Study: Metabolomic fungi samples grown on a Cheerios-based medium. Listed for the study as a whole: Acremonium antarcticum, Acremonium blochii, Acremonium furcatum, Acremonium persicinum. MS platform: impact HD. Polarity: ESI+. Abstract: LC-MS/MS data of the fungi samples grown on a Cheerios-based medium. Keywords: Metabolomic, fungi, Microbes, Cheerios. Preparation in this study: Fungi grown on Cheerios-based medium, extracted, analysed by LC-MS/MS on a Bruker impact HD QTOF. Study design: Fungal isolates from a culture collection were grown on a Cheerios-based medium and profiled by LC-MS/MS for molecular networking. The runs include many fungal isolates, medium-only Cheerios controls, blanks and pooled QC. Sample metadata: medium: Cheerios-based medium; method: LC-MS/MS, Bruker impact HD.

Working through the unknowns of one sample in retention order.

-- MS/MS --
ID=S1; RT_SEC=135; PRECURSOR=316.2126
81.0714 74
84.0812 80 = C5H10N+
102.0919 1000 = C5H12NO+
105.0350 48
115.0377 60
123.1179 295 = C9H15+
128.1071 68 = C7H14NO+
149.0608 116 = C9H9O2+
316.2116 168 = precursor
Call: Likely formula C16H29NO5 ([M+H]+, ion C16H30NO5+).
Possible structures for C16H29NO5 [M+H]+ (probability): COC(=O)CCC(=O)OCCN1C(C)(C)CC(O)CC1(C)C (11%); CC1(C)CC(OC(=O)CCCC(=O)O)CC(C)(C)N1CCO (in silico) (3%); COC(=O)CCC(=O)OC1CC(C)(C)N(CCO)C(C)(C)C1 (in silico) (3%); something else (83%)

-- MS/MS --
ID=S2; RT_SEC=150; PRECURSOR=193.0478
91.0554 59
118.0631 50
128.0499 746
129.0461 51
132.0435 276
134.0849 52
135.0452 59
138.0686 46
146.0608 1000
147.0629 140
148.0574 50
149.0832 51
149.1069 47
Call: Tentative composition C8H10NaO4+. This ion alone may not settle the call. Some main peaks are unassigned, so the spectrum may be mixed.

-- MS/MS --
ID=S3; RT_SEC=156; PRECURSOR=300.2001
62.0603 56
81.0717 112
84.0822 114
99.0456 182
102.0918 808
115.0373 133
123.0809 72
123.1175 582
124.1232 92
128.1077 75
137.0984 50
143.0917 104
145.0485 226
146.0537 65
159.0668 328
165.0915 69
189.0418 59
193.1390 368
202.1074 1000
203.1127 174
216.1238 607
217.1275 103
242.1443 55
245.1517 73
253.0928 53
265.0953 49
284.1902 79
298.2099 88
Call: Likely magnesium adduct ion: MgC12H31NO4Na+.

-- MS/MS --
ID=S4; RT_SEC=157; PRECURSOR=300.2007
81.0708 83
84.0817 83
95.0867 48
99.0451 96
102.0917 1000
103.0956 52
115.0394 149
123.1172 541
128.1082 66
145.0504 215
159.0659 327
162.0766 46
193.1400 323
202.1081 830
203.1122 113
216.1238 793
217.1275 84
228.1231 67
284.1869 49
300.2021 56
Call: Likely magnesium adduct ion: MgC12H31NO4Na+.

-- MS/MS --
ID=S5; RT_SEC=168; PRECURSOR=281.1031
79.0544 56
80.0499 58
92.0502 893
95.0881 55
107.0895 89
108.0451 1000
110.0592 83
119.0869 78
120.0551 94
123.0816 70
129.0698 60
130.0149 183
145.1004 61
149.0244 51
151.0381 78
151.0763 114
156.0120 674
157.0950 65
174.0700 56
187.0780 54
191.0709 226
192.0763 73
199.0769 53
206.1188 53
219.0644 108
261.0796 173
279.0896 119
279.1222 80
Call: Small ions: 151.0763 C9H11O2+, 129.0698 C10H9+, 108.0451 C6H6NO+, 92.0502 C6H6N+, 80.0499 C5H6N+, 79.0544 C6H7+.

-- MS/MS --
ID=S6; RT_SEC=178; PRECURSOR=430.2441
81.0714 42
99.0445 83 = C5H7O2+
102.0915 83 = C5H12NO+
115.0393 165 = C5H7O3+ from *C(=O)CCC(=O)OC
123.1166 196 = C9H15+
159.0656 364 = C7H11O4+ from *CCOC(=O)CCC(=O)OC
216.1239 1000 = C10H18NO4+
217.1268 120
242.1390 67 = C12H20NO4+
430.2439 82 = precursor
Call: Likely COC(=O)CCC(=O)OCCN1C(C)(C)CC(OC(=O)CCC(=O)OC)CC1(C)C (C21H35NO8, [M+H]+).
Possible structures for C21H35NO8 [M+H]+ (probability): COC(=O)CCC(=O)OCCN1C(C)(C)CC(OC(=O)CCC(=O)OC)CC1(C)C (78%); something else (22%)

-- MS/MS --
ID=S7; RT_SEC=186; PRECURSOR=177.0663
90.0346 378 = C6H4N+ (C3H5NO2 lost)
146.0244 1000
147.0280 100
Call: [M+H]+ of C9H8N2O2; best candidate, uncertain: 3-methyl-1H-quinazoline-2,4-dione, Cn1c(=O)[nH]c2ccccc2c1=O.
Possible structures for C9H8N2O2 [M+H]+ (probability): 3-methyl-1H-quinazoline-2,4-dione, Cn1c(=O)[nH]c2ccccc2c1=O (64%); something else (36%)

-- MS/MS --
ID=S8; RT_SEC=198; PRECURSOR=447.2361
86.0961 52
97.0656 123 = C6H9O+
113.0614 53
123.0809 75 = C8H11O+
127.0668 52
132.1015 65
137.0956 71 = C9H13O+
151.0809 75
155.0601 58
157.0971 59
160.0748 58
173.0719 55
183.0641 56 = C7H12NaO4+
191.0683 68 = C9H12NaO3+
209.0728 65
255.0691 76
305.1075 56
327.1273 58
327.1607 189 = C20H23O4+
328.1563 65
345.1698 938
346.1707 199
445.2185 180
447.2354 1000 = precursor
Call: Likely formula C23H36O7 ([M+Na]+, ion C23H36NaO7+).
Possible structures for C23H36O7 [M+Na]+ (probability): pravastatin, CCC(C)C(=O)OC1CC(O)C=C2C=CC(C)C(CCC(O)CC(O)CC(=O)O)C21 (29%); CCC(C)C(=O)OC1CC=CC2=CC(O)C(C)C(CCC(O)CC(O)CC(=O)O)C21 (6%); something else (65%)
